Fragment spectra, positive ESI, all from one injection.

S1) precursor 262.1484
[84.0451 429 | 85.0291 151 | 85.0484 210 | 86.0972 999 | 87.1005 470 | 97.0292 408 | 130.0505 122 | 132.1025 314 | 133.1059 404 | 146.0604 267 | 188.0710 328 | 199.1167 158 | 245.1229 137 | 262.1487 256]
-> Ion C11H21N2O5+, likely [M+H]+ of C11H20N2O5; structure open. Class: Carboxylic acids and derivatives. The selected precursor is its M+1 isotope peak. (p = 0.81). Elutes at 5.1 min.

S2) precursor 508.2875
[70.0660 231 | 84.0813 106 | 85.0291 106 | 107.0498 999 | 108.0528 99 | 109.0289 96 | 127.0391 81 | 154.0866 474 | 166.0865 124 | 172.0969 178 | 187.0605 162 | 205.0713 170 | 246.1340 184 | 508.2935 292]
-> Low-mass fragments fit 154.0866 C8H12NO2+, 109.0289 C6H5O2+, 107.0498 C7H7O+, 85.0291 C4H5O2+, 84.0813 C5H10N+, 70.0660 C4H8N+. Formula: undetermined. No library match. Elutes at 5.1 min.

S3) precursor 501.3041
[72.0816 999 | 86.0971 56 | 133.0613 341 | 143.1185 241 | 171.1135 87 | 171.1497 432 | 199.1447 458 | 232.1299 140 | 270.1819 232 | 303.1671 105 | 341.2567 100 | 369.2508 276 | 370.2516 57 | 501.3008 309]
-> Tentative composition C22H41N6O7+. This ion alone may not settle the call. (p = 0.70). Elutes at 5.1 min.
Assigned peaks: 501.3008 C22H41N6O7+ (precursor) | 369.2508 C18H33N4O4+ | 341.2567 C17H33N4O3+ | 303.1671 C12H23N4O5+ | 270.1819 C13H24N3O3+ | 232.1299 C9H18N3O4+ | 199.1447 C10H19N2O2+ | 171.1497 C9H19N2O+ | 171.1135 C8H15N2O2+ | 143.1185 C7H15N2O+ | 133.0613 C4H9N2O3+ | 86.0971 C5H12N+ | 72.0816 C4H10N+

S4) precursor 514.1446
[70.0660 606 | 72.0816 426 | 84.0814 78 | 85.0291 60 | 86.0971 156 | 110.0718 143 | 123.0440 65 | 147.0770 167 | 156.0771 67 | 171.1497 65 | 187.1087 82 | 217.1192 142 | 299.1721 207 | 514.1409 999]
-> Low-mass fragments fit 171.1497 C9H19N2O+, 147.0770 C5H11N2O3+, 110.0718 C5H8N3+, 86.0971 C5H12N+, 85.0291 C4H5O2+, 84.0814 C5H10N+, 72.0816 C4H10N+, 70.0660 C4H8N+. Formula: undetermined. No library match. Elutes at 5.1 min.

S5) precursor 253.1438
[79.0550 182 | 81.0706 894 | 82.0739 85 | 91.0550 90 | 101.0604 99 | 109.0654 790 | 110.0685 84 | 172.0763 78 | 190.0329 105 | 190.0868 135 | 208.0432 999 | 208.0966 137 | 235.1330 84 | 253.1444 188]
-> Ion formula C14H21O4+; adduct and structure open. (p = 1.00). Elutes at 5.2 min.
Assigned peaks: 253.1444 C14H21O4+ (precursor) | 109.0654 C7H9O+ | 101.0604 C5H9O2+ | 91.0550 C7H7+ | 81.0706 C6H9+ | 79.0550 C6H7+

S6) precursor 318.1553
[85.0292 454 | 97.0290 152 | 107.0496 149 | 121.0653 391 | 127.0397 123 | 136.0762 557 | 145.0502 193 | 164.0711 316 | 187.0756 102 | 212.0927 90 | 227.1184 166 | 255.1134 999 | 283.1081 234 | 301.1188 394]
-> Ion formula C14H24NO7+; adduct and structure open. (p = 1.00). Elutes at 5.2 min.
Assigned peaks: 212.0927 C10H14NO4+ | 187.0756 C12H11O2+ | 164.0711 C9H10NO2+ | 145.0502 C6H9O4+ | 127.0397 C6H7O3+ | 121.0653 C8H9O+ | 107.0496 C7H7O+ | 97.0290 C5H5O2+ | 85.0292 C4H5O2+

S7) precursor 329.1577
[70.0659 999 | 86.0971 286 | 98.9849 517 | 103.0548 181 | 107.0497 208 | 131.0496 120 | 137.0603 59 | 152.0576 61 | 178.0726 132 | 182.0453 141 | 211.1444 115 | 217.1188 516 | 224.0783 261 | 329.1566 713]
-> Low-mass fragments fit 107.0497 C7H7O+, 103.0548 C8H7+, 86.0971 C5H12N+, 70.0659 C4H8N+. Formula: undetermined. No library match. Elutes at 5.2 min.

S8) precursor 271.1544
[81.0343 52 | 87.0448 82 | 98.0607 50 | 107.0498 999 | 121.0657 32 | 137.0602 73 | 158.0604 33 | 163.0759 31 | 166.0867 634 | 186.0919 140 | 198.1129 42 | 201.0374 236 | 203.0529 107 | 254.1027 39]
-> Ion formula C14H23O5+; adduct and structure open. This ion alone may not settle the call. Elutes at 5.2 min.

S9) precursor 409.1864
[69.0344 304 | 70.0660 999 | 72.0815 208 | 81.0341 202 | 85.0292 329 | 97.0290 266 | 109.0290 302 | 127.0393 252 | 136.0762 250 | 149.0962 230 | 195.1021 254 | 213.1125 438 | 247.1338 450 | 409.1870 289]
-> Losses from the precursor: C6H10O5 to 247.1338. Low-mass fragments fit 136.0762 C8H10NO+, 127.0393 C6H7O3+, 109.0290 C6H5O2+, 97.0290 C5H5O2+, 85.0292 C4H5O2+, 81.0341 C5H5O+, 72.0815 C4H10N+, 70.0660 C4H8N+. Formula: undetermined. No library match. Elutes at 5.2 min.

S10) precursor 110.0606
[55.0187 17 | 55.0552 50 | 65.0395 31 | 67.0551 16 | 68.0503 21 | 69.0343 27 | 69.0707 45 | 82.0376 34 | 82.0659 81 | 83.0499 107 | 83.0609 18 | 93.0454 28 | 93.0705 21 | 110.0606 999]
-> Ion C6H8NO+, likely [M+H]+ of C6H7NO; structure open. (p = 0.70). Elutes at 5.2 min.
Assigned peaks: 110.0606 C6H8NO+ (precursor) | 83.0499 C5H7O+ (loss of HCN) | 82.0659 C5H8N+ (loss of CO) | 69.0343 C4H5O+ (loss of C2H3N) | 68.0503 C4H6N+ (loss of C2H2O) | 67.0551 C5H7+ (loss of HNCO) | 65.0395 C5H5+ (loss of CH3NO) | 55.0552 C4H7+ (loss of C2HNO) | 55.0187 C3H3O+ (loss of C3H5N)

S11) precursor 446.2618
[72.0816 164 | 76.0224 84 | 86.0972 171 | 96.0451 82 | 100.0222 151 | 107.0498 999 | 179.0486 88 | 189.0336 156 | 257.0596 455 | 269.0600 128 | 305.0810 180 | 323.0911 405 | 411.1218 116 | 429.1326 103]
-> Low-mass fragments fit 107.0498 C7H7O+, 96.0451 C5H6NO+, 86.0972 C5H12N+, 72.0816 C4H10N+. Formula: undetermined. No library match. Elutes at 5.2 min.

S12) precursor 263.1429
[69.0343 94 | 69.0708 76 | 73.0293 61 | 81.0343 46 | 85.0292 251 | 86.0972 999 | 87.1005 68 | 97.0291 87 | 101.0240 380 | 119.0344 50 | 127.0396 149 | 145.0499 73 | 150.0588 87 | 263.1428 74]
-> Ion C11H23N2O3S+, likely [M+H]+ of C11H22N2O3S; structure open. Class: Carboxylic acids and derivatives. (p = 0.89). Elutes at 5.2 min.
Assigned peaks: 263.1428 C11H23N2O3S+ (precursor) | 150.0588 C5H12NO2S+ | 127.0396 C6H7O3+ | 101.0240 C4H5O3+ | 97.0291 C5H5O2+ | 86.0972 C5H12N+ | 85.0292 C4H5O2+ | 81.0343 C5H5O+ | 73.0293 C3H5O2+ | 69.0708 C5H9+ | 69.0343 C4H5O+

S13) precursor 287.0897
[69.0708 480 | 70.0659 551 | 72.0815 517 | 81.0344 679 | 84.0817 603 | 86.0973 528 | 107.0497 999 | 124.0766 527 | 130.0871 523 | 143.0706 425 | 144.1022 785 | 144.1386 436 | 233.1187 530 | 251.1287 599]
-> Low-mass fragments fit 144.1022 C7H14NO2+, 143.0706 C7H11O3+, 130.0871 C6H12NO2+, 124.0766 C7H10NO+, 107.0497 C7H7O+, 86.0973 C5H12N+, 84.0817 C5H10N+, 81.0344 C5H5O+, 72.0815 C4H10N+, 70.0659 C4H8N+, 69.0708 C5H9+. Formula: undetermined. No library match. Elutes at 5.2 min.

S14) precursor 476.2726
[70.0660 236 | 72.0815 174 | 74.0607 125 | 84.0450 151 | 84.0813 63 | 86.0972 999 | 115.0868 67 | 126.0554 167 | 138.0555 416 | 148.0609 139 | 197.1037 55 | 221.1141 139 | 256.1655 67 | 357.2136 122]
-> Low-mass fragments fit 138.0555 C7H8NO2+, 126.0554 C6H8NO2+, 115.0868 C5H11N2O+, 86.0972 C5H12N+, 84.0813 C5H10N+, 84.0450 C4H6NO+, 74.0607 C3H8NO+, 72.0815 C4H10N+, 70.0660 C4H8N+. Formula: undetermined. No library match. Elutes at 5.2 min.

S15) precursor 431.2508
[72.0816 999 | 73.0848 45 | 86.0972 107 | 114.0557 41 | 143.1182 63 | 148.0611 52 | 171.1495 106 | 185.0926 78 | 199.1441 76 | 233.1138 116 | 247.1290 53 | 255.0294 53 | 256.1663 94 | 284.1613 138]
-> Ion C19H35N4O7+, likely [M+H]+ of C19H34N4O7; structure open. (p = 0.79). Elutes at 5.3 min.
Assigned peaks: 284.1613 C13H22N3O4+ | 256.1663 C12H22N3O3+ | 233.1138 C9H17N2O5+ | 185.0926 C8H13N2O3+ | 171.1495 C9H19N2O+ | 148.0611 C5H10NO4+ | 143.1182 C7H15N2O+ | 114.0557 C5H8NO2+ | 86.0972 C5H12N+ | 72.0816 C4H10N+

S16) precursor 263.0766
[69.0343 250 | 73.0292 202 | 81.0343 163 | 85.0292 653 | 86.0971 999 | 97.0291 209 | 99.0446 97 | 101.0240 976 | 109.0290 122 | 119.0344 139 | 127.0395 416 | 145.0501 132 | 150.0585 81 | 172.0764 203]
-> Losses from the precursor: C6H10O5 to 101.0240. Low-mass fragments fit 145.0501 C6H9O4+, 127.0395 C6H7O3+, 119.0344 C4H7O4+, 109.0290 C6H5O2+, 101.0240 C4H5O3+, 99.0446 C5H7O2+, 97.0291 C5H5O2+, 85.0292 C4H5O2+, 81.0343 C5H5O+, 73.0292 C3H5O2+, 69.0343 C4H5O+. Formula: undetermined. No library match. Elutes at 5.3 min.

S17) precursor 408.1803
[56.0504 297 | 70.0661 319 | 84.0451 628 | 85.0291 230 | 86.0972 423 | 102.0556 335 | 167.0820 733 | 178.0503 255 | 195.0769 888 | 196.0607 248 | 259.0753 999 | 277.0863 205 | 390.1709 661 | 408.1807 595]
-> Losses from the precursor: H2O to 390.1709. Low-mass fragments fit 167.0820 C8H11N2O2+, 102.0556 C4H8NO2+, 86.0972 C5H12N+, 85.0291 C4H5O2+, 84.0451 C4H6NO+. Ranked ion formulas (unconfirmed): C16H30N3O7S+ (score 0.29, explains 83%). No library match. Elutes at 5.3 min.

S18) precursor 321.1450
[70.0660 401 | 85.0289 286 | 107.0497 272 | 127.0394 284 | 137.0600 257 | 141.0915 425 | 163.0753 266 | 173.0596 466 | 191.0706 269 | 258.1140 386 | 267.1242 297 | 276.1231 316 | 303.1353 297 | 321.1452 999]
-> Tentative composition C16H21N2O5+. (p = 0.59). Elutes at 5.3 min.
Assigned peaks: 321.1452 C16H21N2O5+ (precursor) | 303.1353 C16H19N2O4+ (loss of H2O) | 267.1242 C14H19O5+ (loss of C2H2N2) | 258.1140 C15H16NO3+ (loss of CH5NO2) | 191.0706 C11H11O3+ | 141.0915 C8H13O2+ | 137.0600 C8H9O2+ | 127.0394 C6H7O3+ | 107.0497 C7H7O+ | 85.0289 C4H5O2+ | 70.0660 C4H8N+

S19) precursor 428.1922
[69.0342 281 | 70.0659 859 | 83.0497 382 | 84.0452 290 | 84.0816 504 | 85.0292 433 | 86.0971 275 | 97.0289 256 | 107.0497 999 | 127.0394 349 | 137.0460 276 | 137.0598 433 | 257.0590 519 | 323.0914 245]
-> Low-mass fragments fit 127.0394 C6H7O3+, 107.0497 C7H7O+, 97.0289 C5H5O2+, 86.0971 C5H12N+, 85.0292 C4H5O2+, 84.0816 C5H10N+, 84.0452 C4H6NO+, 83.0497 C5H7O+, 70.0659 C4H8N+, 69.0342 C4H5O+. Formula: undetermined. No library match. Elutes at 5.3 min.

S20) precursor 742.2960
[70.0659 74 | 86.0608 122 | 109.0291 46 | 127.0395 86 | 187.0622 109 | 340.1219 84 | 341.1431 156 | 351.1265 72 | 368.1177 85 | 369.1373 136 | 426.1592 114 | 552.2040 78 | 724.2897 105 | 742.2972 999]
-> Losses from the precursor: H2O to 724.2897. Low-mass fragments fit 127.0395 C6H7O3+, 109.0291 C6H5O2+, 86.0608 C4H8NO+, 70.0659 C4H8N+. Formula: undetermined. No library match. Elutes at 5.3 min.

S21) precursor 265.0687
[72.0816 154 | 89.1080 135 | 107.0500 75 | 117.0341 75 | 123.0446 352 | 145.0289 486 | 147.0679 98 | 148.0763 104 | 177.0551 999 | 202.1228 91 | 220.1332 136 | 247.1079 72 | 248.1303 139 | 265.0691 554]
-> Low-mass fragments fit 123.0446 C7H7O2+, 107.0500 C7H7O+, 89.1080 C4H13N2+, 72.0816 C4H10N+. Formula: undetermined. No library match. Elutes at 5.3 min.

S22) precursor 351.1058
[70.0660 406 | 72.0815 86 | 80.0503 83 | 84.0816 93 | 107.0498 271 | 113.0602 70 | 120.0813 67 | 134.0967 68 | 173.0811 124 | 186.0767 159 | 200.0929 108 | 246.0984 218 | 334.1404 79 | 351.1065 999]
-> Low-mass fragments fit 134.0967 C9H12N+, 120.0813 C8H10N+, 113.0602 C6H9O2+, 107.0498 C7H7O+, 84.0816 C5H10N+, 80.0503 C5H6N+, 72.0815 C4H10N+, 70.0660 C4H8N+. Formula: undetermined. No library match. Elutes at 5.4 min.

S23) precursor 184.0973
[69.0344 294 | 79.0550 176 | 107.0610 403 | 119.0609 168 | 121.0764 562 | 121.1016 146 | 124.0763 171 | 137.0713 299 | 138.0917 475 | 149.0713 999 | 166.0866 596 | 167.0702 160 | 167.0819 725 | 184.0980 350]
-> Ion formula C9H14NO3+; adduct and structure open. This ion alone may not settle the call. Elutes at 5.4 min.

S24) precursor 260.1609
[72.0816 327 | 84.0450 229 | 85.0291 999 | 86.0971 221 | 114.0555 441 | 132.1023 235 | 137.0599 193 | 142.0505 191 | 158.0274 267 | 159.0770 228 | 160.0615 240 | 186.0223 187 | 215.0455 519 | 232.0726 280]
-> Tentative composition C11H22N3O4+. This spectrum alone may not be enough to confirm it. (p = 0.62). Elutes at 5.4 min.
Assigned peaks: 160.0615 C6H10NO4+ | 159.0770 C6H11N2O3+ | 142.0505 C6H8NO3+ | 137.0599 C8H9O2+ | 132.1023 C6H14NO2+ | 114.0555 C5H8NO2+ | 86.0971 C5H12N+ | 85.0291 C4H5O2+ | 84.0450 C4H6NO+ | 72.0816 C4H10N+

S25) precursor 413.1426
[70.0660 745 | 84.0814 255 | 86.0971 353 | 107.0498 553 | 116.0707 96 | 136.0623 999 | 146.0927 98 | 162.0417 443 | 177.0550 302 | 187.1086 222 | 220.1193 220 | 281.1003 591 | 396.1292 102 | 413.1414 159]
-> [M+H]+ of C15H20N6O8; best candidate, uncertain: N6-Threonylcarbamoyladenosine, CC(O)C(NC(=O)Nc1ncnc2c1ncn2C1OC(CO)C(O)C1O)C(=O)O. (p = 0.69). Elutes at 5.4 min.
Structure candidates for C15H20N6O8 [M+H]+, most likely first: N6-Threonylcarbamoyladenosine, CC(O)C(NC(=O)Nc1ncnc2c1ncn2C1OC(CO)C(O)C1O)C(=O)O (0.69) | CC(O)C(NC(=O)Nc1ncnc2nc[nH]c12)C(=O)OC1OC(CO)C(O)C1O (0.03) | something else (0.28)
Assigned peaks: 413.1414 C15H21N6O8+ (precursor) | 281.1003 C10H13N6O4+ | 220.1193 C9H18NO5+ | 187.1086 C8H15N2O3+ | 177.0550 C10H9O3+ | 162.0417 C6H4N5O+ | 146.0927 C5H12N3O2+ | 136.0623 C5H6N5+ | 116.0707 C5H10NO2+ | 107.0498 C7H7O+ | 86.0971 C5H12N+ | 84.0814 C5H10N+ | 70.0660 C4H8N+

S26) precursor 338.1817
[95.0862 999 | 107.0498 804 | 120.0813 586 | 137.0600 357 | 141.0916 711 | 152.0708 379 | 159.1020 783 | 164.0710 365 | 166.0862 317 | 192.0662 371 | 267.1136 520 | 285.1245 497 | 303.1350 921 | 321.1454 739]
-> Ion formula C14H28NO8+; adduct and structure open. A better scan would help confirm this. (p = 0.96). Elutes at 5.4 min.
Assigned peaks: 166.0862 C9H12NO2+ | 164.0710 C9H10NO2+ | 159.1020 C8H15O3+ | 152.0708 C8H10NO2+ | 141.0916 C8H13O2+ | 137.0600 C8H9O2+ | 107.0498 C7H7O+ | 95.0862 C7H11+

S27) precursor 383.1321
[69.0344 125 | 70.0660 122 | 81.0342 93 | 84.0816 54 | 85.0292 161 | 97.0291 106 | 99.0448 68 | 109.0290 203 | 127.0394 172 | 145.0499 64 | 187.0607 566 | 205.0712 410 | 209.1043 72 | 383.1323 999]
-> Low-mass fragments fit 127.0394 C6H7O3+, 109.0290 C6H5O2+, 99.0448 C5H7O2+, 97.0291 C5H5O2+, 85.0292 C4H5O2+, 84.0816 C5H10N+, 81.0342 C5H5O+, 70.0660 C4H8N+, 69.0344 C4H5O+. Formula: undetermined. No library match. Elutes at 5.4 min.

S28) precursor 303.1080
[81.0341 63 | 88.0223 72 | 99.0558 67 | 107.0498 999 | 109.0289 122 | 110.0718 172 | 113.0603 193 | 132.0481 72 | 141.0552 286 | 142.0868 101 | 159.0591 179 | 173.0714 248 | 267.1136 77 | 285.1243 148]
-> Losses from the precursor: C6H10O5 to 141.0552. Low-mass fragments fit 142.0868 C7H12NO2+, 141.0552 C7H9O3+, 113.0603 C6H9O2+, 110.0718 C5H8N3+, 109.0289 C6H5O2+, 107.0498 C7H7O+, 99.0558 C4H7N2O+, 81.0341 C5H5O+. Formula: undetermined. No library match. Elutes at 5.4 min.

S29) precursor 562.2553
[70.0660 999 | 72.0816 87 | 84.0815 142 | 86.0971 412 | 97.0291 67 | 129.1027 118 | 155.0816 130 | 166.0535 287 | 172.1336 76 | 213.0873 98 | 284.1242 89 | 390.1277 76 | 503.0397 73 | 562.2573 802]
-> Tentative composition C23H40N5O9S+. This spectrum alone may not be enough to confirm it. (p = 0.61). Elutes at 5.4 min.
Assigned peaks: 562.2573 C23H40N5O9S+ (precursor) | 390.1277 C13H20N5O9+ | 213.0873 C9H13N2O4+ | 172.1336 C9H18NO2+ | 155.0816 C7H11N2O2+ | 129.1027 C6H13N2O+ | 97.0291 C5H5O2+ | 86.0971 C5H12N+ | 84.0815 C5H10N+ | 72.0816 C4H10N+ | 70.0660 C4H8N+

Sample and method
Organism: Cyrtopodium glutiniferum
Acquired on: Q Exactive Plus
Preparation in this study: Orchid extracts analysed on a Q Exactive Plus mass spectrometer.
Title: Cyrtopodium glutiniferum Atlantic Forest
